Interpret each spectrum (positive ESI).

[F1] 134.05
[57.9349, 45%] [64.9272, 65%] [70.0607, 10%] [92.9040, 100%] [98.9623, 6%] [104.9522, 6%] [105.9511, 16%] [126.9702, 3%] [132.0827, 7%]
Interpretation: Reads as inorganic or metal-containing ion. Confidence 0.80. RT = 946 s

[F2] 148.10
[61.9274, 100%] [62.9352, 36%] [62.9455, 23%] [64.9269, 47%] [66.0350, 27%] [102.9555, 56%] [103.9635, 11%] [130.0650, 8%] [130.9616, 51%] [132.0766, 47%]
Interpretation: Reads as inorganic or metal-containing ion. Confidence 0.80. RT = 946 s

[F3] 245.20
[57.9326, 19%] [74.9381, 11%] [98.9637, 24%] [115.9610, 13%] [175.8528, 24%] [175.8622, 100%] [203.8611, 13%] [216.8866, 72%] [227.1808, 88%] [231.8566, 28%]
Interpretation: Reads as inorganic or metal-containing ion. Confidence 0.80. RT = 948 s

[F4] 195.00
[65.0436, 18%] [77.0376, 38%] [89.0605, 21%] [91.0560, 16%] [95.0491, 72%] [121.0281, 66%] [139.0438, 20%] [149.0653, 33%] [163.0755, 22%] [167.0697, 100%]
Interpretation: Unassigned. RT = 950 s

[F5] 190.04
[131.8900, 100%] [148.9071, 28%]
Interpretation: Reads as inorganic or metal-containing ion. This scan alone may not settle the call. Confidence 0.78. RT = 951 s

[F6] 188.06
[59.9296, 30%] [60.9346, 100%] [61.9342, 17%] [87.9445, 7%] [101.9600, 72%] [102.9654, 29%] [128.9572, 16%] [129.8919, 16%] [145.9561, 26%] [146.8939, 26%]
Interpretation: Reads as inorganic or metal-containing ion. Confidence 0.80. RT = 959 s

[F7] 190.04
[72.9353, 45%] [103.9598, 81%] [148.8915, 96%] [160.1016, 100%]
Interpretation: Reads as inorganic or metal-containing ion. This scan alone may not settle the call. Confidence 0.78. RT = 959 s

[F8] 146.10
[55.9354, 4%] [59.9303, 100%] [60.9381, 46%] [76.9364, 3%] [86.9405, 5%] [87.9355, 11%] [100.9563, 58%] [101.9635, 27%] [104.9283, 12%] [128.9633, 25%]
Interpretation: Reads as inorganic or metal-containing ion. Confidence 0.80. RT = 962 s

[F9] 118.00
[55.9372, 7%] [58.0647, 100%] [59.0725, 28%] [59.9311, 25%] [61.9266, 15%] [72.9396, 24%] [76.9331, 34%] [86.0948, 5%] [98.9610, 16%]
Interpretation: Reads as inorganic or metal-containing ion. This scan alone may not settle the call. Confidence 0.78. RT = 962 s

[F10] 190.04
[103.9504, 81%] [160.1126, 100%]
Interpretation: Reads as inorganic or metal-containing ion. This scan alone may not settle the call. Confidence 0.78. RT = 964 s

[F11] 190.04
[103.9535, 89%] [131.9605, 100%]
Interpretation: Reads as inorganic or metal-containing ion. This scan alone may not settle the call. Confidence 0.78. RT = 967 s

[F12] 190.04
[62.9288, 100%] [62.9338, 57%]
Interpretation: Reads as inorganic or metal-containing ion. This scan alone may not settle the call. Confidence 0.78. RT = 969 s

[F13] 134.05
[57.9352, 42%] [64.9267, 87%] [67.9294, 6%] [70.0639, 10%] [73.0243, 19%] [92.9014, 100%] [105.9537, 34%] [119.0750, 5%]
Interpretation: Reads as inorganic or metal-containing ion. Confidence 0.80. RT = 969 s

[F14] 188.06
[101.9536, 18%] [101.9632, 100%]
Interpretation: Reads as inorganic or metal-containing ion. This scan alone may not settle the call. Confidence 0.78. RT = 972 s

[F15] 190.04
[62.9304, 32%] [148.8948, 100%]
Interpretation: Reads as inorganic or metal-containing ion. This scan alone may not settle the call. Confidence 0.78. RT = 972 s

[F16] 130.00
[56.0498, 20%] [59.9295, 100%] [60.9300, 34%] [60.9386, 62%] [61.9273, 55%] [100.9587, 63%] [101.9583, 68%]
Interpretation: Reads as inorganic or metal-containing ion. Confidence 0.80. RT = 976 s

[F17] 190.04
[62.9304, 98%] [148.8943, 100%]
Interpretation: Reads as inorganic or metal-containing ion. This scan alone may not settle the call. Confidence 0.78. RT = 977 s

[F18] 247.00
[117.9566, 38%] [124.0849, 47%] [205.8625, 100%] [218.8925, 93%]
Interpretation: Reads as inorganic or metal-containing ion. This scan alone may not settle the call. Confidence 0.78. RT = 979 s

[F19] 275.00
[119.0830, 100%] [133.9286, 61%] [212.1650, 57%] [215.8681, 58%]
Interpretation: Reads as inorganic or metal-containing ion. This scan alone may not settle the call. Confidence 0.78. RT = 979 s

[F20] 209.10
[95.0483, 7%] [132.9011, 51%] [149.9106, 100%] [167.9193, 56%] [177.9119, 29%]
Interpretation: Reads as inorganic or metal-containing ion. Confidence 0.80. RT = 981 s

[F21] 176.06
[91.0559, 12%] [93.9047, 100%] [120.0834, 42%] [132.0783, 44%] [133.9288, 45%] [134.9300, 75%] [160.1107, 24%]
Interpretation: Reads as inorganic or metal-containing ion. This scan alone may not settle the call. Confidence 0.78. RT = 982 s

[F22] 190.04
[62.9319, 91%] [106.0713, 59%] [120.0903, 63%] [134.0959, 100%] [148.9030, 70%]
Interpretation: Reads as inorganic or metal-containing ion. This scan alone may not settle the call. Confidence 0.78. RT = 982 s

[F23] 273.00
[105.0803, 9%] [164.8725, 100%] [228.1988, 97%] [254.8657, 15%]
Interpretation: Reads as inorganic or metal-containing ion. Confidence 0.80. RT = 987 s

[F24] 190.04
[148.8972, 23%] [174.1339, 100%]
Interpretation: Reads as inorganic or metal-containing ion. This scan alone may not settle the call. Confidence 0.78. RT = 987 s

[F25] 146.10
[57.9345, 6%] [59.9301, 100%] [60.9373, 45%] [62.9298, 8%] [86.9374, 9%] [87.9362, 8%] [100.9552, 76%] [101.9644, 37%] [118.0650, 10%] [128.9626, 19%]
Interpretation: Reads as inorganic or metal-containing ion. Confidence 0.80. RT = 988 s

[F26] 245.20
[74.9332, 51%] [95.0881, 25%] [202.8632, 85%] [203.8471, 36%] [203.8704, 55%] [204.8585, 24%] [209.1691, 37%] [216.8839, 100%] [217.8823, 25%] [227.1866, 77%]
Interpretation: Reads as inorganic or metal-containing ion. This scan alone may not settle the call. Confidence 0.78. RT = 989 s

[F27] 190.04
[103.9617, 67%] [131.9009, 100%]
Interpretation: Reads as inorganic or metal-containing ion. This scan alone may not settle the call. Confidence 0.78. RT = 990 s

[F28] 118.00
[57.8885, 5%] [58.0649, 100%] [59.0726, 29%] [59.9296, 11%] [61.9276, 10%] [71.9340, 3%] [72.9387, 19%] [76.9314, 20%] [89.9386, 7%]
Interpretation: Reads as inorganic or metal-containing ion. This scan alone may not settle the call. Confidence 0.78. RT = 991 s

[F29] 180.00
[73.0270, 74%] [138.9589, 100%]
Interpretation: Reads as inorganic or metal-containing ion. This scan alone may not settle the call. Confidence 0.78. RT = 991 s

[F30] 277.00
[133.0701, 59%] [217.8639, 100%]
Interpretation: Reads as inorganic or metal-containing ion. This scan alone may not settle the call. Confidence 0.78. RT = 994 s

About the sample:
Acquired on: ABI Sciex 5600 TripleTOF
Preparation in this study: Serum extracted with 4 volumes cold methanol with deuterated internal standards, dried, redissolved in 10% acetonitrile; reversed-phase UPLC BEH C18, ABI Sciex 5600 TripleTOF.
Run type: standard
Run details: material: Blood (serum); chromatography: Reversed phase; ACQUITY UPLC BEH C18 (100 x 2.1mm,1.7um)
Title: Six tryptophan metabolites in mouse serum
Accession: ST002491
